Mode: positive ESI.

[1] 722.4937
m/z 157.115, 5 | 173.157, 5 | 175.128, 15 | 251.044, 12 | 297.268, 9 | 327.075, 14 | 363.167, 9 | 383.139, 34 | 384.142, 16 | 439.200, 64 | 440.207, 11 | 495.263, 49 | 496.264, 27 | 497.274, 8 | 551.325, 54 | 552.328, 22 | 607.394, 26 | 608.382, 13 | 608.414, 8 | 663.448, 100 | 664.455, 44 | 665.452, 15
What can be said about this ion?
Fragments: 663.448 C42H64O4P+, 551.325 C34H48O4P+, 496.264 C29H39NO4P+, 495.263 C30H40O4P+, 439.200 C26H32O4P+, 383.139 C22H24O4P+. Tentative composition C44H69NO5P+. (p = 0.58). RT = 9.3 min

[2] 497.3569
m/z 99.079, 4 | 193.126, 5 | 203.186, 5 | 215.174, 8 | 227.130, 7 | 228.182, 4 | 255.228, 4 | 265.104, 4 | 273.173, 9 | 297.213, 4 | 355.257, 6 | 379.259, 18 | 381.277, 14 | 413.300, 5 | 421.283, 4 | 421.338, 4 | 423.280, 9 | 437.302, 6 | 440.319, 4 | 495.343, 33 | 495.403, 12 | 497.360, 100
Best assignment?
Tentative composition C30H50NaO4+. A better scan would help confirm this. RT = 7.9 min

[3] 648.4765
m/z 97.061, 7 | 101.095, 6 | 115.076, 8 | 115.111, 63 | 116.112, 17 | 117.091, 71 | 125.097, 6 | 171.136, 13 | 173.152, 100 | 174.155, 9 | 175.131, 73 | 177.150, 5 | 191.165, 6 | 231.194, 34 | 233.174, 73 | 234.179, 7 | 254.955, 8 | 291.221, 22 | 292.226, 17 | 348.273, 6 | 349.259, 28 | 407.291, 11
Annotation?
Fragments with one fitting formula: 125.097 C8H13O+, 115.076 C6H11O2+. RT = 9.1 min

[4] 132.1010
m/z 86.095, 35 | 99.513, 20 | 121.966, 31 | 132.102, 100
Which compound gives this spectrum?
Tentative composition C6H14NO2+. A better scan would help confirm this. RT = 8.8 min

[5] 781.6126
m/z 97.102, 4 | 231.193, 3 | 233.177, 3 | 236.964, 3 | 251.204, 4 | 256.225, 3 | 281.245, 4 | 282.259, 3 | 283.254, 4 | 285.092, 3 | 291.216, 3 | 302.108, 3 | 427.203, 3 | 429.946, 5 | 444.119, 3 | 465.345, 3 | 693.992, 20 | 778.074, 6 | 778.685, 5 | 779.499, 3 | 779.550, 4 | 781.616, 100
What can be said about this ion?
Fragments with one fitting formula: 97.102 C7H13+. RT = 9.7 min

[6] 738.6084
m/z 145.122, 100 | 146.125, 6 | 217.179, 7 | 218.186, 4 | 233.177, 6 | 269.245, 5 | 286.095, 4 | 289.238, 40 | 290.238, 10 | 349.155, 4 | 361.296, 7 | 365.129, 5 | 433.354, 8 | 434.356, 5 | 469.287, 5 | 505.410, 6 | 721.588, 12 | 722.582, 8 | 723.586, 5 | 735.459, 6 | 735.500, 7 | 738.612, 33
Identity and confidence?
Peaks explained: 433.354 C24H49O6+, 289.238 C16H33O4+, 145.122 C8H17O2+. Tentative composition C40H84NO10+. (p = 0.53). RT = 8.5 min.
Chance of each structure for C40H80O10 [M+NH4]+: 1,6,11,16,21,26,31,36,41,46-decaoxacyclopentacontane, C1CCOCCCCOCCCCOCCCCOCCCCOCCCCOCCCCOCCCCOCCCCOCCCCOC1, p=48%; other, p=52%

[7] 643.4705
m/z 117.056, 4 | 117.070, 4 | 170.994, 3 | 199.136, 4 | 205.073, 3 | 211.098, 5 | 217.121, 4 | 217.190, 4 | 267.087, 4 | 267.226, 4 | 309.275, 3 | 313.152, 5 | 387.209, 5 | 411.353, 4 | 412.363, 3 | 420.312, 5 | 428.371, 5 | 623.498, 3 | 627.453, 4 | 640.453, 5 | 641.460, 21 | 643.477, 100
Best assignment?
Fragments with one fitting formula: 117.070 C9H9+. RT = 8.6 min

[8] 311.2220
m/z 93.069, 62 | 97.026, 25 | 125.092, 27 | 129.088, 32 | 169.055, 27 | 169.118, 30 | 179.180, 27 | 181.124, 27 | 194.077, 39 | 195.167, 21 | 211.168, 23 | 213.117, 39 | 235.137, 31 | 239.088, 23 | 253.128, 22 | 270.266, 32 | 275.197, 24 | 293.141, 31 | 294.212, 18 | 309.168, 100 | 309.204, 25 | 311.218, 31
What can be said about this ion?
Tentative composition C18H31O4+. A better scan would help confirm this. RT = 9.8 min

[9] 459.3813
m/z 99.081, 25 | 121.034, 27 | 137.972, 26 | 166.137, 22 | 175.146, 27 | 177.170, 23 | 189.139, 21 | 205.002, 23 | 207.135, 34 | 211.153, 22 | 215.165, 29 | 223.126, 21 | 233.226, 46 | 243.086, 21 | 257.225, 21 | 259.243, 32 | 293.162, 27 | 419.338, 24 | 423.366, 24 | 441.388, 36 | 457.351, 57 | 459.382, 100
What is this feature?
Fragment formulas: 259.243 C19H31+, 233.226 C17H29+. Tentative composition C30H51O3+. Much of the strong signal is not assigned to this ion. RT = 8.8 min

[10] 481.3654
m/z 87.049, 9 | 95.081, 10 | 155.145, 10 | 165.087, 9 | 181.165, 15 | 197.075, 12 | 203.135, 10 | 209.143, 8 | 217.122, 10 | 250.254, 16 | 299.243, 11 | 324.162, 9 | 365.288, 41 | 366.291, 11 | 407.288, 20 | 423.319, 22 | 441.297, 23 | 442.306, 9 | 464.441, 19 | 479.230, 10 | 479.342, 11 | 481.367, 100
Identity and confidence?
Tentative composition C30H50NaO3+. Another ion of the same compound would help confirm this. Much of the strong signal is not assigned to this ion. RT = 8.8 min

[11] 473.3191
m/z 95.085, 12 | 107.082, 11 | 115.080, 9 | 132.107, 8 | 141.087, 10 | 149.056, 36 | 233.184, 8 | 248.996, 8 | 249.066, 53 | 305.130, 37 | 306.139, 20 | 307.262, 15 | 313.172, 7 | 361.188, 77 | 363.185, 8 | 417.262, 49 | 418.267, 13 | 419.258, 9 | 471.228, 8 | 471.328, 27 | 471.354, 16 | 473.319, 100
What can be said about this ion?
Composition C29H46O3P+; not identified further. A better scan would help confirm this. RT = 8.5 min

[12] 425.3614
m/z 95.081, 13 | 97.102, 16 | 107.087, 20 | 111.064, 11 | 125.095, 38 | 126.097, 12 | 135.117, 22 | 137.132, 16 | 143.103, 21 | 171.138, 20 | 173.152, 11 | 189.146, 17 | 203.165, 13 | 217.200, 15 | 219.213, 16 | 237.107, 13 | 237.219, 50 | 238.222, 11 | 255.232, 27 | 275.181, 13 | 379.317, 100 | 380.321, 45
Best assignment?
Assigned ions: 379.317 C24H43O3+, 237.219 C16H29O+, 125.095 C8H13O+. Tentative composition C26H49O4+. (p = 0.60). RT = 9.0 min.
Chance of each structure for C26H48O4 [M+H]+: 7-[(Z)-hexadec-9-enoyl]oxydecanoic acid, CCCCCCC=CCCCCCCCC(=O)OC(CCC)CCCCCC(=O)O, p=5%; 3-decanoyloxyhexadec-9-enoic acid, CCCCCCC=CCCCCCC(CC(=O)O)OC(=O)CCCCCCCCC, p=4%; 3-hydroxy octanoic acid-C18:1, CCCCCCCCC=CCCCCCCCC(=O)OC(CCCCC)CC(=O)O, p=4%; other, p=87%

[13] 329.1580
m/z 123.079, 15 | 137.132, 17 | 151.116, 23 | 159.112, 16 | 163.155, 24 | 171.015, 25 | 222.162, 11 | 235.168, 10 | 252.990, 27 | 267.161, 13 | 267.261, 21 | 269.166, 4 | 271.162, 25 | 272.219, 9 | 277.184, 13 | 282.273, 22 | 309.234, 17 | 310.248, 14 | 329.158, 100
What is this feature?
Fragments with one fitting formula: 163.155 C6H19N4O+, 137.132 C10H17+. RT = 9.0 min

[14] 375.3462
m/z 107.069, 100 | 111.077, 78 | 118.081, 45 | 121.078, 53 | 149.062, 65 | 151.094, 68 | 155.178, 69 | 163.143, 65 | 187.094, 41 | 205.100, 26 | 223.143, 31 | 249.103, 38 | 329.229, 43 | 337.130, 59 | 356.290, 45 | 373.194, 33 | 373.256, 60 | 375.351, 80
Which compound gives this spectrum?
Composition C22H47O4+; not identified further. A better scan would help confirm this. RT = 8.1 min

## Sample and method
Organism: Homo sapiens
MS platform: maXis
Preparation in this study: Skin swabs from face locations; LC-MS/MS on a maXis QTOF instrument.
Time: day 1, 0 hours after first use
Treatment: Colgate facial cleanser
Material: facial skin swab
Title: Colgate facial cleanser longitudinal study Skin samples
